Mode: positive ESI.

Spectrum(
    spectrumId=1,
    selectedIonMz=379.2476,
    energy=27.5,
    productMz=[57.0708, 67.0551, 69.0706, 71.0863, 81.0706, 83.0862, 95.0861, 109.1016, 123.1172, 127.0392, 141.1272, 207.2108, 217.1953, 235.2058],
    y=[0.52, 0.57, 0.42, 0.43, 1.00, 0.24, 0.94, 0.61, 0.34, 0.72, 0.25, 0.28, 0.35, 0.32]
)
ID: Ion C22H35O5+, likely [M+H]+ of C22H34O5; structure open. (p = 0.85).
Fragment ions: m/z 235.2058 C16H27O+; m/z 217.1953 C16H25+; m/z 207.2108 C15H27+; m/z 141.1272 C9H17O+; m/z 127.0392 C6H7O3+; m/z 123.1172 C9H15+; m/z 109.1016 C8H13+; m/z 95.0861 C7H11+; m/z 83.0862 C6H11+; m/z 81.0706 C6H9+; m/z 71.0863 C5H11+; m/z 69.0706 C5H9+; m/z 67.0551 C5H7+; m/z 57.0708 C4H9+

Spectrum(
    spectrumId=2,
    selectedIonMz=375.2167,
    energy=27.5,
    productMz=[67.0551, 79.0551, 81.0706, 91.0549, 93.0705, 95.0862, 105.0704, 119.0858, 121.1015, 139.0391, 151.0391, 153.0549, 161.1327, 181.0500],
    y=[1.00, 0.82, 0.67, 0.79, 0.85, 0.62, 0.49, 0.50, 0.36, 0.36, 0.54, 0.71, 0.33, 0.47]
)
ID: Fragments with one fitting formula: 161.1327 C12H17+, 153.0549 C8H9O3+, 139.0391 C7H7O3+, 121.1015 C9H13+, 119.0858 C9H11+, 105.0704 C8H9+, 95.0862 C7H11+, 93.0705 C7H9+, 91.0549 C7H7+.

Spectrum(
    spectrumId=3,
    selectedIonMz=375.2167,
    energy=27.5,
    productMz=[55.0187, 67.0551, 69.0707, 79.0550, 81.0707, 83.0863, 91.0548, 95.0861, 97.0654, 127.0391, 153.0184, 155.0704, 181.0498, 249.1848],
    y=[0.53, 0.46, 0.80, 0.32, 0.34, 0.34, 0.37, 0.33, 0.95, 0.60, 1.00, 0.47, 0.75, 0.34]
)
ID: Ion C22H31O5+, likely [M+H]+ of C22H30O5; structure open. (p = 0.79).
Fragment ions: m/z 249.1848 C16H25O2+; m/z 181.0498 C9H9O4+; m/z 155.0704 C8H11O3+; m/z 153.0184 C7H5O4+; m/z 127.0391 C6H7O3+; m/z 97.0654 C6H9O+; m/z 95.0861 C7H11+; m/z 91.0548 C7H7+; m/z 83.0863 C6H11+; m/z 81.0707 C6H9+; m/z 79.0550 C6H7+; m/z 69.0707 C5H9+; m/z 67.0551 C5H7+; m/z 55.0187 C3H3O+

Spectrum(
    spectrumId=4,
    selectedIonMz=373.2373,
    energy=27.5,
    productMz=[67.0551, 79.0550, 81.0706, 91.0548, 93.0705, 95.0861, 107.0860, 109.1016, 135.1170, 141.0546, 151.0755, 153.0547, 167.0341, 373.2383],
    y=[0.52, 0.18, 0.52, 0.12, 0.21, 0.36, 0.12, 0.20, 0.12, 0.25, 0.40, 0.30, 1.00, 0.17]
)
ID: Ion C23H33O4+, likely [M+H]+ of C23H32O4; structure open. Class: Organooxygen compounds. (p = 0.85).
Ranked candidates for C23H32O4 [M+H]+: 15% CCC=CCC=CCC=CCCCCCC(=O)c1c(O)cc(OC)cc1O (in silico); 85% none of these
Fragment ions: m/z 373.2383 C23H33O4+ (precursor); m/z 167.0341 C8H7O4+; m/z 153.0547 C8H9O3+; m/z 151.0755 C9H11O2+; m/z 141.0546 C7H9O3+; m/z 135.1170 C10H15+; m/z 109.1016 C8H13+; m/z 107.0860 C8H11+; m/z 95.0861 C7H11+; m/z 93.0705 C7H9+; m/z 91.0548 C7H7+; m/z 81.0706 C6H9+; m/z 79.0550 C6H7+; m/z 67.0551 C5H7+

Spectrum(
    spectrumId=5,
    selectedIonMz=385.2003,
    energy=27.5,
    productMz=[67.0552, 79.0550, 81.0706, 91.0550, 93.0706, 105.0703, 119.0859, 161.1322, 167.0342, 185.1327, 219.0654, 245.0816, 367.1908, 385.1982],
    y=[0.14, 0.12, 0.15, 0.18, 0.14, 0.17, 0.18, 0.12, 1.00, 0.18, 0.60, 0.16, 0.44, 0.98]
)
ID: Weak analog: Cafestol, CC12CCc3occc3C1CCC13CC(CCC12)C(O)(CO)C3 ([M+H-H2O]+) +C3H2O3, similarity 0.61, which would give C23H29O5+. Ranked ion formulas (unconfirmed): C23H29O5+, score 0.76. Under C23H29O5+: main product ions: 367.1908 C23H27O4+, 245.0816 C14H13O4+, 219.0654 C12H11O4+, 185.1327 C14H17+, 167.0342 C8H7O4+, 161.1322 C12H17+, 119.0859 C9H11+, 105.0703 C8H9+, 93.0706 C7H9+, 91.0550 C7H7+, 81.0706 C6H9+, 79.0550 C6H7+, 67.0552 C5H7+. Precursor loses H2O to 367.1908.

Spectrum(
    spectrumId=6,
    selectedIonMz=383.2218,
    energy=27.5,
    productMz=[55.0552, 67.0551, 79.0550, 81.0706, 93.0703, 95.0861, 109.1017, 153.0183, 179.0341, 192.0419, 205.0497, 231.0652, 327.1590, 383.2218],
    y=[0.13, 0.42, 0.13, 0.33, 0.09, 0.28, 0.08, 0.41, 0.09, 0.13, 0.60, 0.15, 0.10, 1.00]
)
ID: Ion C24H31O4+, likely [M+H]+ of C24H30O4; structure open. Class: Benzopyrans. (p = 0.85).
Fragment ions: m/z 383.2218 C24H31O4+ (precursor); m/z 327.1590 C20H23O4+; m/z 231.0652 C13H11O4+; m/z 205.0497 C11H9O4+; m/z 192.0419 C10H8O4+•; m/z 179.0341 C9H7O4+; m/z 153.0183 C7H5O4+; m/z 109.1017 C8H13+; m/z 95.0861 C7H11+; m/z 93.0703 C7H9+; m/z 81.0706 C6H9+; m/z 79.0550 C6H7+; m/z 67.0551 C5H7+; m/z 55.0552 C4H7+

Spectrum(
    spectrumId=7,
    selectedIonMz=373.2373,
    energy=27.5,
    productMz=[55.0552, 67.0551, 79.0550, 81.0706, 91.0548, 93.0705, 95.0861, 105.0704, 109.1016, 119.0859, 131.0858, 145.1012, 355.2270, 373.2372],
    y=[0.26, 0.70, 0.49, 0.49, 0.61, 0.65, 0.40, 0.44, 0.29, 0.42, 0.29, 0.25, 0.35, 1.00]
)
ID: Ion C23H33O4+, likely [M+H]+ of C23H32O4; structure open. (p = 0.84).
Ranked candidates for C23H32O4 [M+H]+: 17% Prorenoate, CC12CCC(=O)C=C1C1CC1C1C2CCC2(C)C1CCC2(O)CCC(=O)O; 83% none of these
Fragment ions: m/z 373.2372 C23H33O4+ (precursor); m/z 355.2270 C23H31O3+; m/z 145.1012 C11H13+; m/z 131.0858 C10H11+; m/z 119.0859 C9H11+; m/z 109.1016 C8H13+; m/z 105.0704 C8H9+; m/z 95.0861 C7H11+; m/z 93.0705 C7H9+; m/z 91.0548 C7H7+; m/z 81.0706 C6H9+; m/z 79.0550 C6H7+; m/z 67.0551 C5H7+; m/z 55.0552 C4H7+

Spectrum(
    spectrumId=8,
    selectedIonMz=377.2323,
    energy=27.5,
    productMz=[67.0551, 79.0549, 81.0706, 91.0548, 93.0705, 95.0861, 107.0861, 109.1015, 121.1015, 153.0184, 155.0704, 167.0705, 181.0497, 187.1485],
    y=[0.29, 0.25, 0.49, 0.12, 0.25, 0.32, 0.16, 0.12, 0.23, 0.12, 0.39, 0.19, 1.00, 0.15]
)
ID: Ion C22H33O5+, likely [M+H]+ of C22H32O5; structure open. (p = 0.79).
Fragment ions: m/z 187.1485 C14H19+; m/z 181.0497 C9H9O4+; m/z 167.0705 C9H11O3+; m/z 155.0704 C8H11O3+; m/z 153.0184 C7H5O4+; m/z 121.1015 C9H13+; m/z 109.1015 C8H13+; m/z 107.0861 C8H11+; m/z 95.0861 C7H11+; m/z 93.0705 C7H9+; m/z 91.0548 C7H7+; m/z 81.0706 C6H9+; m/z 79.0549 C6H7+; m/z 67.0551 C5H7+

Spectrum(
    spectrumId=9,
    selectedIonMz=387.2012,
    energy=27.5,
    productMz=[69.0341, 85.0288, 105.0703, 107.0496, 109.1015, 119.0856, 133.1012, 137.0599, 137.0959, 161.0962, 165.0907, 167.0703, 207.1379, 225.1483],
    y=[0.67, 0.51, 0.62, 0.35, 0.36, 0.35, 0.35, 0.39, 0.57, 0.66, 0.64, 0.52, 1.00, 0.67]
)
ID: Precursor loses C6H10O5 to 225.1483, C6H12O6 to 207.1379. Fragments with one fitting formula: 137.0959 C9H13O+, 137.0599 C8H9O2+, 133.1012 C10H13+, 119.0856 C9H11+, 109.1015 C8H13+, 107.0496 C7H7O+, 105.0703 C8H9+, 85.0288 C4H5O2+.

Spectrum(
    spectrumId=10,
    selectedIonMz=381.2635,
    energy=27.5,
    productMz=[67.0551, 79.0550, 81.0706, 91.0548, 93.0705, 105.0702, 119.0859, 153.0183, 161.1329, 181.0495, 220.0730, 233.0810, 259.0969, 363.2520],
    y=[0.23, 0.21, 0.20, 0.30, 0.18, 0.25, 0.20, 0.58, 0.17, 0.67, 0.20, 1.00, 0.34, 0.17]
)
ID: Ion C22H37O5+, likely [M+H]+ of C22H36O5; structure open. (p = 0.78).
Fragment ions: m/z 181.0495 C9H9O4+; m/z 161.1329 C12H17+; m/z 153.0183 C7H5O4+; m/z 119.0859 C9H11+; m/z 105.0702 C8H9+; m/z 93.0705 C7H9+; m/z 91.0548 C7H7+; m/z 81.0706 C6H9+; m/z 79.0550 C6H7+; m/z 67.0551 C5H7+

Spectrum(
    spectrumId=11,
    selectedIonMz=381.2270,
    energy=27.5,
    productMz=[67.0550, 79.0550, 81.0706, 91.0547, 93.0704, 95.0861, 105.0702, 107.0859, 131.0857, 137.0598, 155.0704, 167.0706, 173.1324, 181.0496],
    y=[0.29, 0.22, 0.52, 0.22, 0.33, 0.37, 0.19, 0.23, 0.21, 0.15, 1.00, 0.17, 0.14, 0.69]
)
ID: Tentative composition C21H33O6+. (p = 0.60).
Fragment ions: m/z 181.0496 C9H9O4+; m/z 173.1324 C13H17+; m/z 167.0706 C9H11O3+; m/z 155.0704 C8H11O3+; m/z 137.0598 C8H9O2+; m/z 131.0857 C10H11+; m/z 107.0859 C8H11+; m/z 105.0702 C8H9+; m/z 95.0861 C7H11+; m/z 93.0704 C7H9+; m/z 91.0547 C7H7+; m/z 81.0706 C6H9+; m/z 79.0550 C6H7+; m/z 67.0550 C5H7+

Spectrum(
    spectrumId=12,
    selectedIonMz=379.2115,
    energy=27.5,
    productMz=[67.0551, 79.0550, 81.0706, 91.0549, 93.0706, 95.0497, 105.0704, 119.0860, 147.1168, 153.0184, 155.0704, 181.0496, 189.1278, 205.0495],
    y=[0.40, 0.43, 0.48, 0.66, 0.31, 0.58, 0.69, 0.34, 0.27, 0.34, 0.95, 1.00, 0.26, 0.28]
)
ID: Ranked ion formulas (unconfirmed): C21H31O6+, score 0.58. The first would be C21H30O6 as [M+H]+. Under C21H31O6+: fragment formulas: 205.0495 C11H9O4+, 189.1278 C13H17O+, 181.0496 C9H9O4+, 155.0704 C8H11O3+, 153.0184 C7H5O4+, 147.1168 C11H15+, 119.0860 C9H11+, 105.0704 C8H9+, 95.0497 C6H7O+, 93.0706 C7H9+, 91.0549 C7H7+, 81.0706 C6H9+, 79.0550 C6H7+, 67.0551 C5H7+.

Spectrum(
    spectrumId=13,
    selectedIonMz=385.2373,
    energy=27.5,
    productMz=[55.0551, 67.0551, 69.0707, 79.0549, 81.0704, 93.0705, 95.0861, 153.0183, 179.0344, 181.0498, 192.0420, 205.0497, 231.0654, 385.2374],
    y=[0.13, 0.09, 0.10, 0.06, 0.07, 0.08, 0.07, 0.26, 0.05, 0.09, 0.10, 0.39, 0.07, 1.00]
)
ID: Ion C24H33O4+, likely [M+H]+ of C24H32O4; structure open. (p = 0.84).
Fragment ions: m/z 385.2374 C24H33O4+ (precursor); m/z 231.0654 C13H11O4+; m/z 205.0497 C11H9O4+; m/z 192.0420 C10H8O4+•; m/z 181.0498 C9H9O4+; m/z 179.0344 C9H7O4+; m/z 153.0183 C7H5O4+; m/z 95.0861 C7H11+; m/z 93.0705 C7H9+; m/z 81.0704 C6H9+; m/z 79.0549 C6H7+; m/z 69.0707 C5H9+; m/z 67.0551 C5H7+; m/z 55.0551 C4H7+

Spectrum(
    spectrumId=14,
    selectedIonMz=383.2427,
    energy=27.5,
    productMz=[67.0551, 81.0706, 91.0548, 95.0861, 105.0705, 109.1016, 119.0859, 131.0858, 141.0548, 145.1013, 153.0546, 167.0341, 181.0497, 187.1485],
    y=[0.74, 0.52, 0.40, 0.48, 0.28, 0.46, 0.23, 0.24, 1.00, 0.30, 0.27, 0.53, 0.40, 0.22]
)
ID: Tentative composition C21H35O6+. (p = 0.83).
Fragment ions: m/z 187.1485 C14H19+; m/z 181.0497 C9H9O4+; m/z 167.0341 C8H7O4+; m/z 153.0546 C8H9O3+; m/z 145.1013 C11H13+; m/z 141.0548 C7H9O3+; m/z 131.0858 C10H11+; m/z 119.0859 C9H11+; m/z 109.1016 C8H13+; m/z 105.0705 C8H9+; m/z 95.0861 C7H11+; m/z 91.0548 C7H7+; m/z 81.0706 C6H9+; m/z 67.0551 C5H7+

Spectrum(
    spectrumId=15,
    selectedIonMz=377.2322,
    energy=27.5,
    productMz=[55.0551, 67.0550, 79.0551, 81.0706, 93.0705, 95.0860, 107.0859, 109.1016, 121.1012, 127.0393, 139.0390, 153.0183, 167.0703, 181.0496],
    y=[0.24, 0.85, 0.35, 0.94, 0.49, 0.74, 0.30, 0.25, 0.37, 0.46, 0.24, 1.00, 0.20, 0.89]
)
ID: Ion C22H33O5+, likely [M+H]+ of C22H32O5; structure open. (p = 0.78).
Fragment ions: m/z 181.0496 C9H9O4+; m/z 167.0703 C9H11O3+; m/z 153.0183 C7H5O4+; m/z 139.0390 C7H7O3+; m/z 127.0393 C6H7O3+; m/z 121.1012 C9H13+; m/z 109.1016 C8H13+; m/z 107.0859 C8H11+; m/z 95.0860 C7H11+; m/z 93.0705 C7H9+; m/z 81.0706 C6H9+; m/z 79.0551 C6H7+; m/z 67.0550 C5H7+; m/z 55.0551 C4H7+

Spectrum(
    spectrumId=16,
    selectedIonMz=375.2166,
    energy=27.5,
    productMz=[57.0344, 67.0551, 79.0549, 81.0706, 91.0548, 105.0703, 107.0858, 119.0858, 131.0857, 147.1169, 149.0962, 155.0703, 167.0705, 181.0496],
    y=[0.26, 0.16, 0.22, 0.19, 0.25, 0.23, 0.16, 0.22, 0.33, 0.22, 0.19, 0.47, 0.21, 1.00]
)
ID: Ion C22H31O5+, likely [M+H]+ of C22H30O5; structure open. (p = 0.84).
Fragment ions: m/z 181.0496 C9H9O4+; m/z 167.0705 C9H11O3+; m/z 155.0703 C8H11O3+; m/z 149.0962 C10H13O+; m/z 147.1169 C11H15+; m/z 131.0857 C10H11+; m/z 119.0858 C9H11+; m/z 107.0858 C8H11+; m/z 105.0703 C8H9+; m/z 91.0548 C7H7+; m/z 81.0706 C6H9+; m/z 79.0549 C6H7+; m/z 67.0551 C5H7+; m/z 57.0344 C3H5O+

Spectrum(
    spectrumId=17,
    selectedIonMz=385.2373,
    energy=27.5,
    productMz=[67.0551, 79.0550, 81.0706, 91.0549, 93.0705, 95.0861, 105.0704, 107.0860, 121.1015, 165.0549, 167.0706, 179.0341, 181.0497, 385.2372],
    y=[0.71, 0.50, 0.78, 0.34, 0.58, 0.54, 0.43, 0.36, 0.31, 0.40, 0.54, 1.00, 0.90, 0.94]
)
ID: Ion C24H33O4+, likely [M+H]+ of C24H32O4; structure open. (p = 0.76).
Ranked candidates for C24H32O4 [M+H]+: 26% CCC=CCC=CCC=CCC=CCCCCC(=O)c1c(O)cc(O)cc1O; 74% none of these
Fragment ions: m/z 385.2372 C24H33O4+ (precursor); m/z 181.0497 C9H9O4+; m/z 179.0341 C9H7O4+; m/z 167.0706 C9H11O3+; m/z 165.0549 C9H9O3+; m/z 121.1015 C9H13+; m/z 107.0860 C8H11+; m/z 105.0704 C8H9+; m/z 95.0861 C7H11+; m/z 93.0705 C7H9+; m/z 91.0549 C7H7+; m/z 81.0706 C6H9+; m/z 79.0550 C6H7+; m/z 67.0551 C5H7+

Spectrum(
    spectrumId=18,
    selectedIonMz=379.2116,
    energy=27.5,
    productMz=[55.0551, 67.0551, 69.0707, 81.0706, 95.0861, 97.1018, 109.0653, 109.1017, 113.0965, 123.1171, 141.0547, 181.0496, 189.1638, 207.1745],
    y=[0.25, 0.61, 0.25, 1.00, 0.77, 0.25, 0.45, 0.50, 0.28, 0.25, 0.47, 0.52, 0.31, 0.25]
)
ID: Ion C21H31O6+, likely [M+H]+ of C21H30O6; structure open. (p = 0.85).
Ranked candidates for C21H30O6 [M+H]+: 12% CCCCCCCCCC(=CC1=C(C)C(=O)C(OC)=C(OC)C1=O)C(=O)O; 88% none of these
Fragment ions: m/z 207.1745 C14H23O+; m/z 189.1638 C14H21+; m/z 181.0496 C9H9O4+; m/z 141.0547 C7H9O3+; m/z 123.1171 C9H15+; m/z 113.0965 C7H13O+; m/z 109.1017 C8H13+; m/z 109.0653 C7H9O+; m/z 97.1018 C7H13+; m/z 95.0861 C7H11+; m/z 81.0706 C6H9+; m/z 69.0707 C5H9+; m/z 67.0551 C5H7+; m/z 55.0551 C4H7+

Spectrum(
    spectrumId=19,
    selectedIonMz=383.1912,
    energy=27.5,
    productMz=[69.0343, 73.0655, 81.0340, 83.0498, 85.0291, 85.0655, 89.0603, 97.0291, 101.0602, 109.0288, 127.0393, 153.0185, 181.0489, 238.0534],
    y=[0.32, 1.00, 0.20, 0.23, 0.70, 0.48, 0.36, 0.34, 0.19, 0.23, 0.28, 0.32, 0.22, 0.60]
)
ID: Ion C16H31O10+, likely [M+H]+ of C16H30O10; structure open. (p = 0.80).
Ranked candidates for C16H30O10 [M+H]+: 6% beta-Glcp3,6Me2-(1->4)-Rhap2,3-Me2, COCC1OC(OC2C(C)OC(O)C(OC)C2OC)C(O)C(OC)C1O; 5% CC(C)(C)C1OC(CO)C(OC2OC(CO)C(O)C(O)C2O)C(O)C1O; 4% CCC(C)COC1OC(COC2OC(CO)C(O)C2O)C(O)C(O)C1O; 4% CC(C)CCOC1OC(COC2OCC(O)C(O)C2O)C(O)C(O)C1O; 3% CC(C)(C)C1OC(CO)C(O)C(O)C1OC1OC(CO)C(O)C(O)C1O; 78% none of these
Fragment ions: m/z 181.0489 C9H9O4+; m/z 153.0185 C7H5O4+; m/z 127.0393 C6H7O3+; m/z 109.0288 C6H5O2+; m/z 101.0602 C5H9O2+; m/z 97.0291 C5H5O2+; m/z 89.0603 C4H9O2+; m/z 85.0655 C5H9O+; m/z 85.0291 C4H5O2+; m/z 83.0498 C5H7O+; m/z 81.0340 C5H5O+; m/z 73.0655 C4H9O+; m/z 69.0343 C4H5O+

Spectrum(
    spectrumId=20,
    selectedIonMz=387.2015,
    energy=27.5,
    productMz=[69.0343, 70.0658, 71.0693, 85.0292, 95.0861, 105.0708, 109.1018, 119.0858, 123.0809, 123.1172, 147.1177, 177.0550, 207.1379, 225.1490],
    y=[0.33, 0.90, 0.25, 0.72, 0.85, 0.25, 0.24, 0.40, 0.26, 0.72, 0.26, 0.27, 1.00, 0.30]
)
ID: Precursor loses C6H10O5 to 225.1490, C6H12O6 to 207.1379. Fragments with one fitting formula: 123.1172 C9H15+, 123.0809 C8H11O+, 119.0858 C9H11+, 109.1018 C8H13+, 95.0861 C7H11+.

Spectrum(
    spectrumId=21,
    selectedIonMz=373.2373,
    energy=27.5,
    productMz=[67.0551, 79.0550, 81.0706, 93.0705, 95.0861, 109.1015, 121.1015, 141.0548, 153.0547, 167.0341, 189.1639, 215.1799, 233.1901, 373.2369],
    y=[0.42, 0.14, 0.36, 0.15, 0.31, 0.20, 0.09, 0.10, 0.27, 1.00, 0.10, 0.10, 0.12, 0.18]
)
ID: Ion C23H33O4+, likely [M+H]+ of C23H32O4; structure open. Class: Organooxygen compounds. (p = 0.85).
Ranked candidates for C23H32O4 [M+H]+: 15% CCC=CCC=CCC=CCCCCCC(=O)c1c(O)cc(OC)cc1O (in silico); 85% none of these
Fragment ions: m/z 373.2369 C23H33O4+ (precursor); m/z 233.1901 C16H25O+; m/z 215.1799 C16H23+; m/z 189.1639 C14H21+; m/z 167.0341 C8H7O4+; m/z 153.0547 C8H9O3+; m/z 141.0548 C7H9O3+; m/z 121.1015 C9H13+; m/z 109.1015 C8H13+; m/z 95.0861 C7H11+; m/z 93.0705 C7H9+; m/z 81.0706 C6H9+; m/z 79.0550 C6H7+; m/z 67.0551 C5H7+

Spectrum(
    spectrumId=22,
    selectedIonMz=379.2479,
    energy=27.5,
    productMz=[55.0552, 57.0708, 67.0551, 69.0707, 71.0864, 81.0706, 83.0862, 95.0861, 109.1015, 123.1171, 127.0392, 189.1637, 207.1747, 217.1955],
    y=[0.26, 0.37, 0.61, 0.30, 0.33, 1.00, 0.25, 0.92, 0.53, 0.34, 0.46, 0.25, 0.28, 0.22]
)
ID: Ion C22H35O5+, likely [M+H]+ of C22H34O5; structure open. (p = 0.84).
Fragment ions: m/z 217.1955 C16H25+; m/z 207.1747 C14H23O+; m/z 189.1637 C14H21+; m/z 127.0392 C6H7O3+; m/z 123.1171 C9H15+; m/z 109.1015 C8H13+; m/z 95.0861 C7H11+; m/z 83.0862 C6H11+; m/z 81.0706 C6H9+; m/z 71.0864 C5H11+; m/z 69.0707 C5H9+; m/z 67.0551 C5H7+; m/z 57.0708 C4H9+; m/z 55.0552 C4H7+

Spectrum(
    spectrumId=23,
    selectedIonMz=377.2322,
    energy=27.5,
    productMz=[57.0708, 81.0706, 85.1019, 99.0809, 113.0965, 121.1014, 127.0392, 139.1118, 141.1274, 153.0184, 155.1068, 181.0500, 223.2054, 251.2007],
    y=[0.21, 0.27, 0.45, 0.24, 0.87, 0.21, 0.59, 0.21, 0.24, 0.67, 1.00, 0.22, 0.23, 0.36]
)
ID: Ion C22H33O5+, likely [M+H]+ of C22H32O5; structure open. (p = 0.84).
Fragment ions: m/z 251.2007 C16H27O2+; m/z 223.2054 C15H27O+; m/z 181.0500 C9H9O4+; m/z 155.1068 C9H15O2+; m/z 153.0184 C7H5O4+; m/z 141.1274 C9H17O+; m/z 139.1118 C9H15O+; m/z 127.0392 C6H7O3+; m/z 121.1014 C9H13+; m/z 113.0965 C7H13O+; m/z 99.0809 C6H11O+; m/z 85.1019 C6H13+; m/z 81.0706 C6H9+; m/z 57.0708 C4H9+

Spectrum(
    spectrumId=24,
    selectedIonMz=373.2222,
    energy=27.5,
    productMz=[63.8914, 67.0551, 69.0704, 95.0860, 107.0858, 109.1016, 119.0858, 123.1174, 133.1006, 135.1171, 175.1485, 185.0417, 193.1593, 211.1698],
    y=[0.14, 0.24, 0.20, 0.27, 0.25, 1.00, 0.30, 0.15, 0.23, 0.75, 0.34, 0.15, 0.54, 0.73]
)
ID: Ion C19H33O7+, likely [M+H]+ of C19H32O7; structure open. Class: Fatty Acyls. (p = 0.93).
Ranked candidates for C19H32O7 [M+H]+: 12% CC1=CC(=O)CC(C)(C)C1CCC(C)OC1OC(CO)C(O)C(O)C1O; 88% none of these
Fragment ions: m/z 211.1698 C13H23O2+; m/z 193.1593 C13H21O+; m/z 175.1485 C13H19+; m/z 135.1171 C10H15+; m/z 133.1006 C10H13+; m/z 123.1174 C9H15+; m/z 119.0858 C9H11+; m/z 109.1016 C8H13+; m/z 107.0858 C8H11+; m/z 95.0860 C7H11+; m/z 69.0704 C5H9+; m/z 67.0551 C5H7+

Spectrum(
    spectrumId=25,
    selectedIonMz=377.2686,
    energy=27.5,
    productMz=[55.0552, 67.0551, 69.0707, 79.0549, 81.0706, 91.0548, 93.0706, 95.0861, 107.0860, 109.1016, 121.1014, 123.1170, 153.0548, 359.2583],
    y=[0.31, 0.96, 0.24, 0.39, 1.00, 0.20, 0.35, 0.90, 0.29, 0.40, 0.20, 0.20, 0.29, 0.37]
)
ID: Ion C23H37O4+, likely [M+H]+ of C23H36O4; structure open. (p = 0.84).
Fragment ions: m/z 359.2583 C23H35O3+; m/z 153.0548 C8H9O3+; m/z 123.1170 C9H15+; m/z 121.1014 C9H13+; m/z 109.1016 C8H13+; m/z 107.0860 C8H11+; m/z 95.0861 C7H11+; m/z 93.0706 C7H9+; m/z 91.0548 C7H7+; m/z 81.0706 C6H9+; m/z 79.0549 C6H7+; m/z 69.0707 C5H9+; m/z 67.0551 C5H7+; m/z 55.0552 C4H7+

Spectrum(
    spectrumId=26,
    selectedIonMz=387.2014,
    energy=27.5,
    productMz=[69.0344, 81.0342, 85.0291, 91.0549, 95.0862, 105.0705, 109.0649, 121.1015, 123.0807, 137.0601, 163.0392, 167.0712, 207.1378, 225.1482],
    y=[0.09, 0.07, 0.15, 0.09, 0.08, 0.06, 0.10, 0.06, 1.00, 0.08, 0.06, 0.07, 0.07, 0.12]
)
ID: Ion C19H31O8+, likely [M+H]+ of C19H30O8; structure open. (p = 0.81).
Fragment ions: m/z 225.1482 C13H21O3+; m/z 207.1378 C13H19O2+; m/z 167.0712 C9H11O3+; m/z 163.0392 C9H7O3+; m/z 137.0601 C8H9O2+; m/z 123.0807 C8H11O+; m/z 121.1015 C9H13+; m/z 109.0649 C7H9O+; m/z 105.0705 C8H9+; m/z 95.0862 C7H11+; m/z 91.0549 C7H7+; m/z 85.0291 C4H5O2+; m/z 81.0342 C5H5O+; m/z 69.0344 C4H5O+

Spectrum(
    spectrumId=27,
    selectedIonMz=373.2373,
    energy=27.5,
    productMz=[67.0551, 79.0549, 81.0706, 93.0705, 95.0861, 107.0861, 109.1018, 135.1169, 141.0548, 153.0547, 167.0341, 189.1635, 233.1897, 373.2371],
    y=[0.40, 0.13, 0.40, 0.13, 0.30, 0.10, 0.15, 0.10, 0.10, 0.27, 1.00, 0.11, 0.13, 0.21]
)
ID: Ion C23H33O4+, likely [M+H]+ of C23H32O4; structure open. Class: Organooxygen compounds. (p = 0.85).
Ranked candidates for C23H32O4 [M+H]+: 15% CCC=CCC=CCC=CCCCCCC(=O)c1c(O)cc(OC)cc1O (in silico); 85% none of these
Fragment ions: m/z 373.2371 C23H33O4+ (precursor); m/z 233.1897 C16H25O+; m/z 189.1635 C14H21+; m/z 167.0341 C8H7O4+; m/z 153.0547 C8H9O3+; m/z 141.0548 C7H9O3+; m/z 135.1169 C10H15+; m/z 109.1018 C8H13+; m/z 107.0861 C8H11+; m/z 95.0861 C7H11+; m/z 93.0705 C7H9+; m/z 81.0706 C6H9+; m/z 79.0549 C6H7+; m/z 67.0551 C5H7+

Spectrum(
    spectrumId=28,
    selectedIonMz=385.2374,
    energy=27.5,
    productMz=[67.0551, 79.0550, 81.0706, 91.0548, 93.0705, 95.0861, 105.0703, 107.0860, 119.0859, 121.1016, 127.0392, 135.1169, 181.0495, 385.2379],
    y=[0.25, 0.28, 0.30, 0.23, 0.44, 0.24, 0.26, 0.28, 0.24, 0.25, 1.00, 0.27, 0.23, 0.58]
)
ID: Ion C24H33O4+, likely [M+H]+ of C24H32O4; structure open. (p = 0.79).
Ranked candidates for C24H32O4 [M+H]+: 26% CCC=CCC=CCC=CCC=CCCCCC(=O)c1c(O)cc(O)cc1O; 74% none of these
Fragment ions: m/z 385.2379 C24H33O4+ (precursor); m/z 181.0495 C9H9O4+; m/z 135.1169 C10H15+; m/z 127.0392 C6H7O3+; m/z 121.1016 C9H13+; m/z 119.0859 C9H11+; m/z 107.0860 C8H11+; m/z 105.0703 C8H9+; m/z 95.0861 C7H11+; m/z 93.0705 C7H9+; m/z 91.0548 C7H7+; m/z 81.0706 C6H9+; m/z 79.0550 C6H7+; m/z 67.0551 C5H7+

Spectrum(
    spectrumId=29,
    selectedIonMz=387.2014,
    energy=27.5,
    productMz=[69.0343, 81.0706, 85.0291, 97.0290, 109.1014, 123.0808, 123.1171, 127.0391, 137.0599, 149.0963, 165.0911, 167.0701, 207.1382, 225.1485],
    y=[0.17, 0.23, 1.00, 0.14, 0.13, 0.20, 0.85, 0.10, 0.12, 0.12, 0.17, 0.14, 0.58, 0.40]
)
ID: Ion C19H31O8+, likely [M+H]+ of C19H30O8; structure open. (p = 0.79).
Ranked candidates for C19H30O8 [M+H]+: 16% CC(=O)C=C(O)C1=C(C)CC(OC2OC(CO)C(O)C(O)C2O)CC1(C)C; 4% CC(=O)C=CC12OC1(C)CC(OC1OC(CO)C(O)C(O)C1O)CC2(C)C; 80% none of these
Fragment ions: m/z 225.1485 C13H21O3+; m/z 207.1382 C13H19O2+; m/z 167.0701 C9H11O3+; m/z 165.0911 C10H13O2+; m/z 149.0963 C10H13O+; m/z 137.0599 C8H9O2+; m/z 127.0391 C6H7O3+; m/z 123.1171 C9H15+; m/z 123.0808 C8H11O+; m/z 109.1014 C8H13+; m/z 97.0290 C5H5O2+; m/z 85.0291 C4H5O2+; m/z 81.0706 C6H9+; m/z 69.0343 C4H5O+

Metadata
Source given for the study: Syzygium hancei
MS platform: Q Exactive
Project: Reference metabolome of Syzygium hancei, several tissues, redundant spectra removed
